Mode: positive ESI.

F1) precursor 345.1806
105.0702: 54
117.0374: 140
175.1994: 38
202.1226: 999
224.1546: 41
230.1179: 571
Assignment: Candidate ion formulas, none certain: C19H25N2O4+ (72% of fragment height). If right, neutral C19H24N2O4, [M+H]+. Under C19H25N2O4+: fragment formulas: 230.1179 C14H16NO2+, 202.1226 C13H16NO+, 105.0702 C8H9+. Retention 364 s.

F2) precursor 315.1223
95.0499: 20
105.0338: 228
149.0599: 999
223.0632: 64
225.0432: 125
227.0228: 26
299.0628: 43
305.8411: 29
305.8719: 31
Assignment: Likely Diethylene glycol dibenzoate, O=C(OCCOCCOC(=O)c1ccccc1)c1ccccc1 (C18H18O5, [M+H]+). Confidence 0.75. Retention 461 s.
Possible structures for C18H18O5 [M+H]+ (probability): Diethylene glycol dibenzoate, O=C(OCCOCCOC(=O)c1ccccc1)c1ccccc1: 0.75; something else: 0.25
Peak assignments: 105.0338 C7H5O+ benzoyl; 149.0599 C9H9O2+ (piece *CCOC(=O)c1ccccc1)

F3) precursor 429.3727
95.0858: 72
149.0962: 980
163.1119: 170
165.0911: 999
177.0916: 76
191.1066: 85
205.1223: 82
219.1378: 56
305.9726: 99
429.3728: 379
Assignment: C29H49O2+; most likely C29H48O2 as [M+H]+. No structure assigned. Likely class: Prenol lipids. Confidence 0.71. Retention 495 s.
Possible structures for C29H48O2 [M+H]+ (probability): Cc1c(C)c2c(c(C)c1O)CCC(C)(C=CCC(C)CCCC(C)CCCC(C)C)O2: 0.29; CCCCCCCCCCCCCC=CCC1(C)CCc2c(C)c(O)c(C)c(C)c2O1: 0.03; C=C(C)C(CCC(C)CCCC(C)C)CCC1(C)CCc2c(C)c(O)c(C)c(C)c2O1: 0.03; something else: 0.65
Peak assignments: 95.0858 C7H11+; 149.0962 C10H13O+; 163.1119 C11H15O+; 165.0911 C10H13O2+; 177.0916 C11H13O2+; 191.1066 C12H15O2+; 205.1223 C13H17O2+; 219.1378 C14H19O2+; 429.3728 C29H49O2+ (precursor)

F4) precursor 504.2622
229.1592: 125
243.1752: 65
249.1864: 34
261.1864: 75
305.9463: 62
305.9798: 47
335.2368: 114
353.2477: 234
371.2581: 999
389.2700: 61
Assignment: Ion formula C24H42NO8S+; adduct and structure open. Retention 533 s.

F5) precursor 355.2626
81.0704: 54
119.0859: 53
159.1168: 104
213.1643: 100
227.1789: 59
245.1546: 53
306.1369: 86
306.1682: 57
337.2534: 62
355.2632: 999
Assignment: Tentative composition C24H35O2+. Confidence 0.75. Retention 607 s.
Peak assignments: 81.0704 C6H9+; 119.0859 C9H11+; 159.1168 C12H15+; 213.1643 C16H21+; 227.1789 C17H23+; 245.1546 C16H21O2+; 337.2534 C24H33O+ loss of H2O; 355.2632 C24H35O2+ (precursor)

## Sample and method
Organism or sample type: Mus musculus
MS platform: Q Exactive
Method: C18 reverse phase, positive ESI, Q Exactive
Material: feces
Time: day 61
Health: healthy
Treatment: iron-deficient diet
Extract: methanol-water (4:1)
Dataset: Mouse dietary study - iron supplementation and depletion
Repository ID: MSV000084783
